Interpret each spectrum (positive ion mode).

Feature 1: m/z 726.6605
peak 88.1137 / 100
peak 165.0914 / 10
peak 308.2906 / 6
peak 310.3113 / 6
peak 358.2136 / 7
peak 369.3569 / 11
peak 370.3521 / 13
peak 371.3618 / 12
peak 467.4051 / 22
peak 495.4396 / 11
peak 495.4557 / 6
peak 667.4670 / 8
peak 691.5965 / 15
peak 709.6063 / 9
Ion formula C44H88NO6+; adduct and structure open. A better scan would help confirm this. Eluted at 8.8 min.

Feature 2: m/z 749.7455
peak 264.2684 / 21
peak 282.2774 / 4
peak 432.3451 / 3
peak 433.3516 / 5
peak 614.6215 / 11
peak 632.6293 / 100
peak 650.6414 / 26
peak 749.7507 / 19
Formula candidates: C48H97N2O3+ (score 0.11, explains 30%). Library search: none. Eluted at 8.9 min.

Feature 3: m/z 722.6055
peak 161.1299 / 3
peak 219.2139 / 3
peak 243.2064 / 3
peak 301.2185 / 3
peak 337.2303 / 3
peak 369.3513 / 100 <C27H45+>
peak 370.3542 / 6
peak 371.3592 / 3
peak 579.3556 / 3
peak 687.5475 / 3
peak 687.5857 / 8
peak 705.4920 / 11
peak 705.5839 / 3
peak 722.6069 / 37 <C47H80NO4+ precursor>
Probably CE 20:4;O2, C47H76O4, as [M+NH4]+. A better scan would help confirm this. (p = 0.81). Eluted at 8.8 min.

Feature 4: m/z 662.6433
peak 264.2686 / 11 <C18H34N+>
peak 266.2842 / 4
peak 278.2831 / 22 <C19H36N+>
peak 282.2789 / 2
peak 296.2942 / 4 <C19H38NO+>
peak 440.3786 / 2
peak 614.6209 / 4
peak 626.6212 / 11 <C43H80NO+ loss of 2 H2O>
peak 644.6320 / 100 <C43H82NO2+ loss of H2O>
peak 662.6378 / 26 <C43H84NO3+ precursor>
A weak lead: Cer 43:2;O2, C43H83NO3, [M+H]+. (p = 0.59). Eluted at 8.7 min.

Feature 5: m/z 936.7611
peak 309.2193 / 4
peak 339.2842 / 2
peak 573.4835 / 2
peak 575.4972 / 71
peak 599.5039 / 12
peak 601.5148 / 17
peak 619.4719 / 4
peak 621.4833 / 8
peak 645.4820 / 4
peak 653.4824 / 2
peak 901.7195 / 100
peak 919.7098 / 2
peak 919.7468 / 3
Best ion formula, uncertain: C59H102NO7+. A better scan would help confirm this. Eluted at 9.1 min.

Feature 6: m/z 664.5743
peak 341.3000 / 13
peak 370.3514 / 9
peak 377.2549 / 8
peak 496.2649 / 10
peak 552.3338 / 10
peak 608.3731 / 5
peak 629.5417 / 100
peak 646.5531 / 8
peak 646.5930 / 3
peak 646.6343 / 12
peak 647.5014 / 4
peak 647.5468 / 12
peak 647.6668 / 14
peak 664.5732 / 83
Mass differences fit NH3 to 647.5468, H2O + NH3 to 629.5417. No confident formula. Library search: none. Eluted at 8.5 min.

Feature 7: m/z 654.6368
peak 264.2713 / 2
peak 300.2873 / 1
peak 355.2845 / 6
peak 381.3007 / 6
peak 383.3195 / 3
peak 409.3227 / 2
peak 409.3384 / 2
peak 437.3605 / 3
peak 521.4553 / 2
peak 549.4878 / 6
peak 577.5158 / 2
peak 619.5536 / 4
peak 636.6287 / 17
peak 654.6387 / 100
A weak lead: Cer 41:0;O3, C41H83NO4, [M+H]+. Eluted at 8.5 min.

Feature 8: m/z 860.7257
peak 261.2217 / 4
peak 545.4555 / 5 <C35H61O4+>
peak 547.4671 / 11
peak 571.4651 / 4
peak 597.4839 / 13
peak 807.6801 / 5
peak 825.6978 / 100 <C53H93O6+ loss of H2O + NH3>
peak 860.7292 / 44 <C53H98NO7+ precursor>
C53H98NO7+; most likely C53H94O7 as [M+NH4]+. No structure assigned. (p = 0.95). Eluted at 8.7 min.

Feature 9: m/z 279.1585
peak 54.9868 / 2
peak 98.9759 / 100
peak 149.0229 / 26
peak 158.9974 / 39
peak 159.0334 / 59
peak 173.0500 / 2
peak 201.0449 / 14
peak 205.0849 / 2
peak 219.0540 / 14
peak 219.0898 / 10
Probably not a sample metabolite as such: calcium adduct ion, CaC10H27N2O4+. (p = 0.73). Eluted at 8.5 min.

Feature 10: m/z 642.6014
peak 341.3031 / 17 <C21H41O3+>
peak 607.5638 / 100 <C39H75O4+ loss of H2O + NH3>
peak 625.5864 / 3
peak 642.6017 / 14 <C39H80NO5+ precursor>
Best ion formula, uncertain: C39H80NO5+. Eluted at 8.9 min.

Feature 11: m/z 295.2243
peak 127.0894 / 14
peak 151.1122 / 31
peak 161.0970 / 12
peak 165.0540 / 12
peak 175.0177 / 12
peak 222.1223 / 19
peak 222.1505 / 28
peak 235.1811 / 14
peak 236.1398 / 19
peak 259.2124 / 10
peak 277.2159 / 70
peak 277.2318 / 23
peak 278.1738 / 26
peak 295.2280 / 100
Mass differences fit H2O to 277.2159. No confident formula. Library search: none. Eluted at 8.6 min.

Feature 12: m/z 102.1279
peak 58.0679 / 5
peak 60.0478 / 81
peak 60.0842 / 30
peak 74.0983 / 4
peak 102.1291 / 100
Best ion formula, uncertain: C6H16N+. Eluted at 8.4 min.

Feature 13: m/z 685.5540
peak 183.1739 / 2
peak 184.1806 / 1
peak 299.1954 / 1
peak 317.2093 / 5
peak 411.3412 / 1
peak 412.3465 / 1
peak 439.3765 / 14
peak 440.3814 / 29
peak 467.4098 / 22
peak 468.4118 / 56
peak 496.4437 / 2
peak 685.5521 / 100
Best ion formula, uncertain: C45H74NaO3+. This ion alone may not settle the call. Eluted at 9.1 min.

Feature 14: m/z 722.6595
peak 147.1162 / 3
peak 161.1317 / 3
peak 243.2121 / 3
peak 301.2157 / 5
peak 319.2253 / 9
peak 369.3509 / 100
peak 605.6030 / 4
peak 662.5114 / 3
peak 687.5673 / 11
Formula candidates: C45H88NO5+ (score 0.23, explains 69%). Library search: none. Eluted at 8.5 min.

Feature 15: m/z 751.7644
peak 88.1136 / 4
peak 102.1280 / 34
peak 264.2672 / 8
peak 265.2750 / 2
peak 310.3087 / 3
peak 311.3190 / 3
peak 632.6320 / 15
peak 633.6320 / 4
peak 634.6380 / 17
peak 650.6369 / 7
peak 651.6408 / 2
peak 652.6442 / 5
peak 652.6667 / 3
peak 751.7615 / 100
By mass alone: 102.1280 C6H16N+. Formula candidates: C48H99N2O3+ (score 0.09, explains 70%). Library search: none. Eluted at 9.0 min.

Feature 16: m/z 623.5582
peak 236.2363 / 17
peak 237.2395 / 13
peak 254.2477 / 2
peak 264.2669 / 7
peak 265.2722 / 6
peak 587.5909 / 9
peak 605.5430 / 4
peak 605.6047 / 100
Ion formula C39H75O5+; adduct and structure open. Much of the strong signal is not assigned to this ion. Eluted at 8.5 min.

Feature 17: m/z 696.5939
peak 100.1126 / 23
peak 275.2014 / 6 <C18H27O2+>
peak 368.1782 / 5
peak 369.3515 / 100 <C27H45+>
peak 381.3096 / 7
peak 399.3197 / 15
peak 511.2373 / 25
peak 567.2933 / 7
peak 581.5378 / 49
peak 581.5679 / 10 <C41H73O+ loss of C4H5NO3>
peak 623.3593 / 11
peak 636.4875 / 6
peak 661.5515 / 13
peak 679.4285 / 40
Best ion formula, uncertain: C45H78NO4+. The call may need more than this one scan. (p = 0.62). Eluted at 8.4 min.

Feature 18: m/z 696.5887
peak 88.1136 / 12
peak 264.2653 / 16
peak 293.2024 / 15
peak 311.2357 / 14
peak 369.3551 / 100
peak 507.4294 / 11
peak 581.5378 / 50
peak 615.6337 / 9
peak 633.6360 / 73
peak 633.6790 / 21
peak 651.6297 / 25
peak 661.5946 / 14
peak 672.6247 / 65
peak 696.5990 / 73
Best ion formula, uncertain: C45H78NO4+. A better scan would help confirm this. Eluted at 8.9 min.

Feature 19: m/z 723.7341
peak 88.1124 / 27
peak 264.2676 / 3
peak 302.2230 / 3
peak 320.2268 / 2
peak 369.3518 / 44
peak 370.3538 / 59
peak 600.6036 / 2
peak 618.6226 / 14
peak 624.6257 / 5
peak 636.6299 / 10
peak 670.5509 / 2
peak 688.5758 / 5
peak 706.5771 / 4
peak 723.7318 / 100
By mass alone: 88.1124 C5H14N+. Formula candidates: C46H95N2O3+ (score 0.42, explains 69%). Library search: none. Eluted at 8.7 min.

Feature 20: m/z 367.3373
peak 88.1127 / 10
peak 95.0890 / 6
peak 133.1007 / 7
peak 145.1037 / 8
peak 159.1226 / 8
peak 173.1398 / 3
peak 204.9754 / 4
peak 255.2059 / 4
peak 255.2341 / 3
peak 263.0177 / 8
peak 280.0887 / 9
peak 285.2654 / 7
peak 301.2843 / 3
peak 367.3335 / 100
By mass alone: 133.1007 C10H13+, 88.1127 C5H14N+. No confident formula. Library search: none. Eluted at 9.1 min.

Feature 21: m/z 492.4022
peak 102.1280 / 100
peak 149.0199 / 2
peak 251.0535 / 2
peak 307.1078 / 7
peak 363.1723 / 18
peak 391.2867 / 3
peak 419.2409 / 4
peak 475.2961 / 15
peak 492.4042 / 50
By mass alone: 102.1280 C6H16N+. Formula candidates: C30H54NO4+ (score 0.33, explains 44%). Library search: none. Eluted at 8.9 min.

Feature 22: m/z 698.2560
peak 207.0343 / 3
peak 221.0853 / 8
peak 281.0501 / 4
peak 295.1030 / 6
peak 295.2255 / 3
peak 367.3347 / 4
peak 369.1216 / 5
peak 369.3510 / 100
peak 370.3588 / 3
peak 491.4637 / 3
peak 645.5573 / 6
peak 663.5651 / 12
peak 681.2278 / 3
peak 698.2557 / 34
Reads as siloxane background ion. A better scan would help confirm this. (p = 0.93). Eluted at 8.7 min.

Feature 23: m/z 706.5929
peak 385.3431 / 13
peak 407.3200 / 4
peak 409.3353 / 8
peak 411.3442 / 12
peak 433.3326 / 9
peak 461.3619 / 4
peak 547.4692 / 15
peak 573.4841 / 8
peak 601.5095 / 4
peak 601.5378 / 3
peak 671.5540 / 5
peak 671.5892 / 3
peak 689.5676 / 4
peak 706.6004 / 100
Ion formula C43H80NO6+; adduct and structure open. Eluted at 8.7 min.

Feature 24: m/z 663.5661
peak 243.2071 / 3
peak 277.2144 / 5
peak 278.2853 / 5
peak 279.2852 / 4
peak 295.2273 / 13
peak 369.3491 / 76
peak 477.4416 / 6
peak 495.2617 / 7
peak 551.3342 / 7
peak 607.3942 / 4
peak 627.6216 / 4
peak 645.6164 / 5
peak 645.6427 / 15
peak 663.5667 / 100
Best ion formula, uncertain: C45H75O3+. The call may need more than this one scan. Eluted at 8.6 min.

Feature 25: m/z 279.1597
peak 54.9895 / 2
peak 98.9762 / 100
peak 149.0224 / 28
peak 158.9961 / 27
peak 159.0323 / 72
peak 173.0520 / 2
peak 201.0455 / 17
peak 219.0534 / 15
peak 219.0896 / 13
Probably not a sample metabolite as such: calcium adduct ion, CaC10H27N2O4+. (p = 0.73). Eluted at 8.9 min.

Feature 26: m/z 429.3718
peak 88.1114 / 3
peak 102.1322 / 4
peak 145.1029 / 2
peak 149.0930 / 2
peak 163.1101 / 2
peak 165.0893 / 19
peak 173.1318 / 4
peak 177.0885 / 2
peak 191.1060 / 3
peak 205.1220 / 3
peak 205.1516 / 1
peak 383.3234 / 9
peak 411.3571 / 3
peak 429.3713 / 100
Best ion formula, uncertain: C29H49O2+. A better scan would help confirm this. Eluted at 8.9 min.

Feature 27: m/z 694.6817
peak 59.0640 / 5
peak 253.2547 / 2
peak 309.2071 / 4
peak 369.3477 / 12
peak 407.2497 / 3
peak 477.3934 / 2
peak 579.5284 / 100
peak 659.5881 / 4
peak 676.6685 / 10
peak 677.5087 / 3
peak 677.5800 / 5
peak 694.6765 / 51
Reads as inorganic or metal-containing ion. A better scan would help confirm this. (p = 0.78). Eluted at 8.7 min.

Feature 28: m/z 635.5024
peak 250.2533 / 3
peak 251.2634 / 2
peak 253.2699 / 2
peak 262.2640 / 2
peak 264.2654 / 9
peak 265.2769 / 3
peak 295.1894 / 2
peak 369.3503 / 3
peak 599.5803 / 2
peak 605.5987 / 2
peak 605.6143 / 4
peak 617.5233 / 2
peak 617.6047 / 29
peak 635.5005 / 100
Best ion formula, uncertain: C37H72KO5+. This ion alone may not settle the call. Eluted at 8.5 min.

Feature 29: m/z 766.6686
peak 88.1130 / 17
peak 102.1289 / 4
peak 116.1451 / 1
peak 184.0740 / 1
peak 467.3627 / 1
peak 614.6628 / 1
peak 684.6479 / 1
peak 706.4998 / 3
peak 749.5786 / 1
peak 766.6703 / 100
By mass alone: 102.1289 C6H16N+, 88.1130 C5H14N+. No confident formula. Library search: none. Eluted at 8.9 min.

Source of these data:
Study organism: Homo sapiens
Study: Metabolomics Workbench ST000708 - GNPS - Metabolic effects of weight reduction of very low energy diet vs dietary counseling
